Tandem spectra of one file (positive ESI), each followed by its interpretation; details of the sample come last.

Scan(SpectrumId=1, SelectedIonMz=354.2852, Z="1+", data=[(59.050, 16, "C3H7O+"), (70.941, 3), (73.877, 3), (82.945, 14), (87.044, 13, "C4H7O2+"), (90.977, 16), (91.891, 4), (103.075, 100, "C5H11O2+"), (104.079, 7), (115.929, 3), (119.071, 4, "C5H11O3+"), (202.758, 4), (294.208, 4), (308.900, 6)])
-> C17H40NO6+; most likely C17H36O6 as [M+NH4]+. No structure assigned. Likely class: Organooxygen compounds. (p = 0.84). Retention time: 5.0 min.
Ranked candidates for C17H36O6 [M+NH4]+: 0.15 CCCCCCOCCOCCOCCOCCOCCOC | 0.85 not listed

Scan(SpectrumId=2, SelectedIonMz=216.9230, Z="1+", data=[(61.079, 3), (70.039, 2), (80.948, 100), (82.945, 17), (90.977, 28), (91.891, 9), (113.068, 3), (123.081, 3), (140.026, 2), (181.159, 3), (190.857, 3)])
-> Likely salt cluster ion: C2O2ClF3Na3+. (p = 0.97). Retention time: 5.0 min.

Scan(SpectrumId=3, SelectedIonMz=762.5587, Z="1+", data=[(55.055, 20, "C4H7+"), (57.070, 31, "C4H9+"), (59.050, 65, "C3H7O+"), (83.086, 15, "C6H11+"), (87.044, 12, "C4H7O2+"), (87.081, 14, "C5H11O+"), (89.060, 100, "C4H9O2+"), (101.096, 29, "C6H13O+"), (103.076, 20, "C5H11O2+"), (131.107, 11, "C7H15O2+"), (133.086, 9, "C6H13O3+"), (145.123, 29, "C8H17O2+"), (159.138, 20, "C9H19O2+"), (189.148, 8, "C10H21O3+"), (191.128, 8, "C9H19O4+"), (203.164, 9, "C11H23O3+"), (647.463, 8), (676.161, 8)])
-> Best ion formula, uncertain: C37H80NO14+. Likely class: Organooxygen compounds. (p = 0.84). Retention time: 5.0 min.

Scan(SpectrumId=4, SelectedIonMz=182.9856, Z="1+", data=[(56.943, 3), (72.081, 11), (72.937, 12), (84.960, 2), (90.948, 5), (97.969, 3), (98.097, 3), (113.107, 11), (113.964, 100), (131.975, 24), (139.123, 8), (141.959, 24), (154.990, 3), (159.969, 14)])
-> Likely inorganic or metal-containing ion. (p = 0.80). Retention time: 5.0 min.

Scan(SpectrumId=5, SelectedIonMz=178.1229, Z="1+", data=[(58.066, 15, "C3H8N+"), (88.022, 13), (89.025, 5), (91.054, 11, "C7H7+ loss of C4H9NO"), (101.989, 4), (113.964, 6), (119.049, 44, "C8H7O+ loss of C3H9N"), (120.052, 6), (121.084, 6), (155.975, 8), (158.851, 5), (178.123, 100, "precursor")])
-> Composition C11H16NO+; not identified further. A better scan would help confirm this. (p = 0.98). Retention time: 5.1 min.
Ranked candidates for C11H16NO [M]+: 0.30 trimethyl(phenacyl)azanium, C[N+](C)(C)CC(=O)c1ccccc1 | 0.70 not listed

Scan(SpectrumId=6, SelectedIonMz=277.2375, Z="1+", data=[(57.070, 21, "C4H9+"), (64.978, 13), (71.086, 26, "C5H11+"), (80.948, 100), (82.945, 4), (85.101, 19, "C6H13+"), (87.044, 4), (89.060, 80), (90.977, 21), (91.890, 6), (91.892, 7), (107.070, 6, "C4H11O3+"), (133.086, 13), (151.097, 21, "C6H15O4+"), (157.050, 6), (170.060, 9), (180.121, 4), (212.115, 4)])
-> Composition C15H33O4+; not identified further. Likely class: Organooxygen compounds. (p = 1.00). Retention time: 5.1 min.

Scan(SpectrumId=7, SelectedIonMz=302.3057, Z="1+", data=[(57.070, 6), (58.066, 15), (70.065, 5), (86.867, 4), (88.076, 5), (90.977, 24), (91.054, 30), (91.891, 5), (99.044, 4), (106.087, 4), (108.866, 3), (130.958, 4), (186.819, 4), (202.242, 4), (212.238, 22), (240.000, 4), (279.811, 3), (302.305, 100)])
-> Best ion formula, uncertain: C18H40NO2+. Retention time: 5.1 min.

Scan(SpectrumId=8, SelectedIonMz=269.2586, Z="1+", data=[(55.055, 15, "C4H7+"), (57.070, 10, "C4H9+"), (60.045, 6, "C2H6NO+"), (61.040, 15), (69.070, 24, "C5H9+"), (73.040, 90, "C2H5N2O+"), (80.948, 9), (82.945, 8), (83.086, 22, "C6H11+"), (92.866, 7), (97.101, 18, "C7H13+"), (100.112, 8, "C6H14N+"), (111.117, 7, "C8H15+"), (123.117, 7, "C9H15+"), (135.003, 18), (160.846, 6), (226.253, 14, "C15H32N+ loss of HNCO"), (269.258, 100, "precursor")])
-> C16H33N2O+; most likely C16H32N2O as [M+H]+. No structure assigned. (p = 0.78). Retention time: 5.1 min.

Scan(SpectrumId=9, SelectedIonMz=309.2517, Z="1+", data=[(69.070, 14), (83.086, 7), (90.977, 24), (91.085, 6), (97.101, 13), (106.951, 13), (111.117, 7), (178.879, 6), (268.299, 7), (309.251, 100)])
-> Best ion formula, uncertain: C16H34N2NaO2+. Another ion of the same compound would help confirm this. Retention time: 5.1 min.

Scan(SpectrumId=10, SelectedIonMz=674.5051, Z="1+", data=[(55.055, 5, "C4H7+"), (57.070, 12, "C4H9+"), (59.050, 100, "C3H7O+"), (69.911, 3), (87.081, 8, "C5H11O+"), (89.060, 13, "C4H9O2+"), (91.891, 3), (101.096, 8, "C6H13O+"), (103.075, 17, "C5H11O2+"), (115.112, 11, "C7H15O+"), (117.091, 4, "C6H13O2+"), (117.149, 4), (133.086, 7, "C6H13O3+"), (147.102, 4), (159.138, 16, "C9H19O2+"), (173.154, 7, "C10H21O2+"), (231.002, 4), (626.318, 5)])
-> C33H72NO12+; most likely C33H68O12 as [M+NH4]+. No structure assigned. Likely class: Organooxygen compounds. (p = 0.88). Retention time: 5.1 min.

Scan(SpectrumId=11, SelectedIonMz=253.2276, Z="1+", data=[(55.055, 5, "C4H7+"), (60.045, 5, "C2H6NO+"), (69.070, 8, "C5H9+"), (82.945, 4), (83.086, 10, "C6H11+"), (91.892, 4), (95.085, 5, "C7H11+"), (97.101, 6, "C7H13+"), (109.101, 7, "C8H13+"), (113.071, 4, "C5H9N2O+"), (123.042, 4), (127.087, 4, "C6H11N2O+"), (141.102, 8, "C7H13N2O+"), (155.118, 20, "C8H15N2O+ loss of C7H14"), (193.195, 4, "C14H25+ loss of CH4N2O"), (210.222, 14, "C14H28N+ loss of HNCO"), (212.237, 7), (253.227, 100, "precursor")])
-> Best ion formula, uncertain: C15H29N2O+. A better scan would help confirm this. (p = 0.78). Retention time: 5.1 min.

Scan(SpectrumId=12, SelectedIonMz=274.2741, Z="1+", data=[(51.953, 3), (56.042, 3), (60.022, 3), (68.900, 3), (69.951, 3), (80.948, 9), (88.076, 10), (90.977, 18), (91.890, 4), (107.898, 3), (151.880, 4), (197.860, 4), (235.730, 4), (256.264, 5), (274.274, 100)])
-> Best ion formula, uncertain: C16H36NO2+. Retention time: 5.1 min.

Scan(SpectrumId=13, SelectedIonMz=114.0916, Z="1+", data=[(55.055, 11, "C4H7+ loss of C2H5NO"), (58.066, 13, "C3H8N+ loss of C3H4O"), (62.024, 4), (67.029, 5), (69.045, 6), (70.065, 19, "C4H8N+ loss of C2H4O"), (71.029, 36), (72.028, 5), (72.081, 100, "C4H10N+ loss of C2H2O"), (72.937, 3), (74.097, 16), (79.054, 3), (80.035, 9), (85.076, 6), (86.060, 5, "C4H8NO+ loss of C2H4"), (96.081, 20, "C6H10N+ loss of H2O"), (98.097, 7), (114.092, 52, "precursor")])
-> C6H12NO+; most likely C6H11NO as [M+H]+. No structure assigned. (p = 0.87). Retention time: 5.2 min.
Ranked candidates for C6H11NO [M+H]+: 0.08 3-iminohexan-2-one, CCCC(=N)C(C)=O | 0.05 2-Acetylpyrrolidine, CC(=O)C1CCCN1 | 0.03 5-iminohexan-2-one, CC(=N)CCC(C)=O | 0.84 not listed

Scan(SpectrumId=14, SelectedIonMz=586.4535, Z="1+", data=[(57.070, 13, "C4H9+"), (59.050, 100, "C3H7O+"), (60.053, 5), (87.081, 7, "C5H11O+"), (89.060, 9, "C4H9O2+"), (90.977, 10), (91.890, 6), (101.096, 8, "C6H13O+"), (103.075, 21, "C5H11O2+"), (115.112, 10, "C7H15O+"), (145.123, 7, "C8H17O2+"), (159.138, 19, "C9H19O2+"), (173.153, 7, "C10H21O2+"), (190.910, 5), (238.296, 5), (263.958, 5), (266.782, 5), (471.153, 5)])
-> C29H64NO10+; most likely C29H60O10 as [M+NH4]+. No structure assigned. Likely class: Organooxygen compounds. (p = 0.88). Retention time: 5.2 min.

Scan(SpectrumId=15, SelectedIonMz=776.5736, Z="1+", data=[(55.055, 22, "C4H7+"), (57.070, 28, "C4H9+"), (59.050, 100, "C3H7O+"), (83.086, 7, "C6H11+"), (87.081, 13, "C5H11O+"), (89.060, 51, "C4H9O2+"), (91.892, 10), (101.060, 8, "C5H9O2+"), (101.096, 17, "C6H13O+"), (103.075, 21, "C5H11O2+"), (105.997, 7), (131.107, 8, "C7H15O2+"), (141.132, 7), (145.122, 20, "C8H17O2+"), (159.138, 32, "C9H19O2+"), (189.149, 7, "C10H21O3+"), (372.160, 6), (609.492, 9, "C33H69O9+")])
-> C38H82NO14+; most likely C38H78O14 as [M+NH4]+. No structure assigned. (p = 0.77). Retention time: 5.2 min.

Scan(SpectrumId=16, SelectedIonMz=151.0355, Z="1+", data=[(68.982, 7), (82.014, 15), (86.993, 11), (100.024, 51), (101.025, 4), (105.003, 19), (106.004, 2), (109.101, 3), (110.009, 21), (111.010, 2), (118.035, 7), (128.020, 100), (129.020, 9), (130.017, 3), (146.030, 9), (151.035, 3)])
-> Likely magnesium adduct ion: MgC5H7N2O2+. (p = 0.79). Retention time: 5.3 min.

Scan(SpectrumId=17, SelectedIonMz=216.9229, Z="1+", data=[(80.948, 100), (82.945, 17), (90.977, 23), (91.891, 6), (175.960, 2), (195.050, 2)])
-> Likely salt cluster ion: C2O2ClF3Na3+. (p = 0.97). Retention time: 5.3 min.

Scan(SpectrumId=18, SelectedIonMz=267.1723, Z="1+", data=[(57.070, 8, "C4H9+"), (60.045, 6), (64.935, 3), (69.070, 11, "C5H9+"), (80.948, 8), (83.086, 9, "C6H11+"), (86.049, 3), (88.912, 4), (90.977, 19), (97.101, 8, "C7H13+"), (98.984, 100, "H4O4P+"), (158.964, 6), (166.065, 6), (183.092, 10), (226.253, 9)])
-> [M+H]+ of C12H27O4P; best candidate, uncertain: Tributyl phosphate, CCCCOP(=O)(OCCCC)OCCCC. Likely class: Organic phosphoric acids and derivatives. (p = 0.61). Retention time: 5.3 min.
Ranked candidates for C12H27O4P [M+H]+: 0.61 Tributyl phosphate, CCCCOP(=O)(OCCCC)OCCCC | 0.06 Triisobutyl phosphate, CC(C)COP(=O)(OCC(C)C)OCC(C)C | 0.33 not listed

Scan(SpectrumId=19, SelectedIonMz=139.1233, Z="1+", data=[(56.943, 2), (56.965, 7), (70.065, 5, "C4H8N+ loss of C4H7N"), (72.937, 4), (74.097, 20, "C4H12N+ loss of C4H3N"), (81.034, 2), (96.081, 2, "C6H10N+ loss of C2H5N"), (97.076, 7, "C5H9N2+ loss of C3H6"), (98.096, 10, "C6H12N+ loss of C2H3N"), (111.055, 4), (111.092, 7, "C6H11N2+ loss of C2H4"), (111.968, 4), (112.059, 3), (112.967, 2), (113.964, 11), (116.972, 10), (131.975, 3), (139.123, 100, "precursor")])
-> Best ion formula, uncertain: C8H15N2+. A better scan would help confirm this. (p = 0.81). Retention time: 5.3 min.

Scan(SpectrumId=20, SelectedIonMz=344.3159, Z="1+", data=[(57.070, 3), (64.978, 3), (66.883, 3), (70.065, 6, "C4H8N+"), (80.948, 5), (82.945, 4), (88.076, 100, "C4H10NO+"), (89.060, 5), (90.977, 25), (91.891, 6), (106.086, 17, "C4H12NO2+"), (106.089, 3), (140.068, 4), (170.890, 3), (283.263, 34, "C18H35O2+ loss of C2H7NO"), (284.267, 9), (307.279, 3), (344.316, 26, "precursor")])
-> Tentatively N,N-bis(2-hydroxyethyl)hexadecanamide, CCCCCCCCCCCCCCCC(=O)N(CCO)CCO or a related isomer (C20H41NO3, [M+H]+). Likely class: Fatty Acyls. (p = 0.57). Retention time: 5.4 min.
Ranked candidates for C20H41NO3 [M+H]+: 0.57 N,N-bis(2-hydroxyethyl)hexadecanamide, CCCCCCCCCCCCCCCC(=O)N(CCO)CCO | 0.05 2-(2-hydroxyethylamino)ethyl hexadecanoate, CCCCCCCCCCCCCCCC(=O)OCCNCCO (in silico) | 0.38 not listed

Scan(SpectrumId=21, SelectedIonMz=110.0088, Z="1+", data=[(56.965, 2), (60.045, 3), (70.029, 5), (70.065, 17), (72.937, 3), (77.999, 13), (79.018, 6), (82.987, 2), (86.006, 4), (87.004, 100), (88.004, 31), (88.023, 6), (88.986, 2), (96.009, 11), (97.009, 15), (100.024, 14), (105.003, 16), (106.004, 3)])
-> Likely magnesium adduct ion: MgC3H4NO2+. (p = 0.94). Retention time: 5.4 min.

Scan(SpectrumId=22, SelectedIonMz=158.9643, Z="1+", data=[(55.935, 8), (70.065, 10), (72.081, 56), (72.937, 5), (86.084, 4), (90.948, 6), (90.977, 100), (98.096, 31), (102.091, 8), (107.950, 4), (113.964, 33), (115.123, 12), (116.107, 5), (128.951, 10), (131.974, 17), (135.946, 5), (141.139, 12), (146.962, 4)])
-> Likely inorganic or metal-containing ion. A better scan would help confirm this. (p = 0.78). Retention time: 5.4 min.

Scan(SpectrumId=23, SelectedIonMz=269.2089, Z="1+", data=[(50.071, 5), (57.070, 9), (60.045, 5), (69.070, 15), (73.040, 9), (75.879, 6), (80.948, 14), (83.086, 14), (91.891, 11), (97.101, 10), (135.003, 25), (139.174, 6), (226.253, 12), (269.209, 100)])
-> Composition C14H30NaO3+; not identified further. Another ion of the same compound would help confirm this. Retention time: 5.4 min.

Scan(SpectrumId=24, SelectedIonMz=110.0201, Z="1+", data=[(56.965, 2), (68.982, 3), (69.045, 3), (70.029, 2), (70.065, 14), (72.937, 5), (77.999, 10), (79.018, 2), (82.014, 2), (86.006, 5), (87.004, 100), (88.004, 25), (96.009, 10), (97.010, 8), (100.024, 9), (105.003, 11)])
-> Likely magnesium adduct ion: MgC2H4N3O+. (p = 0.91). Retention time: 5.5 min.

Scan(SpectrumId=25, SelectedIonMz=255.1743, Z="1+", data=[(60.045, 8), (69.070, 20, "C5H9+"), (81.070, 9, "C6H9+"), (83.086, 15, "C6H11+"), (90.977, 10), (95.086, 7, "C7H11+"), (97.993, 7), (128.954, 10), (135.117, 7, "C10H15+"), (137.097, 8, "C9H13O+"), (166.043, 7), (168.922, 7), (177.090, 9), (199.112, 100, "C14H15O+ loss of C4H8"), (200.116, 14), (212.237, 10), (213.128, 8, "C15H17O+ loss of C3H6"), (255.175, 19, "precursor")])
-> C18H23O+; most likely C18H22O as [M+H]+. No structure assigned. (p = 0.73). Retention time: 5.5 min.

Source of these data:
Organism: Homo sapiens
Instrument: Q Exactive
Sample metadata: material: serum
Dataset: U19 T1000 Serum Untargeted Metabolomics
Accession: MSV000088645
